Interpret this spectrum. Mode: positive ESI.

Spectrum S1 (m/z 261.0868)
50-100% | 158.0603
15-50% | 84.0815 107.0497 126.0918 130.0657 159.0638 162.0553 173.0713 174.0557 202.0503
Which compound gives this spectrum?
Fragments with one fitting formula: 173.0713 C10H9N2O+, 158.0603 C10H8NO+, 130.0657 C9H8N+, 126.0918 C7H12NO+, 107.0497 C7H7O+, 84.0815 C5H10N+. Often a marker: 130.0657 (indole methylene), 84.0815 (lysine or pipecolate immonium); isomers are possible. Ranked ion formulas (unconfirmed): C13H13N2O4+, score 0.37. Elutes at 131 s.

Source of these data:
Organism or sample type: Cyrtopodium glutiniferum
Acquired on: Q Exactive Plus
Preparation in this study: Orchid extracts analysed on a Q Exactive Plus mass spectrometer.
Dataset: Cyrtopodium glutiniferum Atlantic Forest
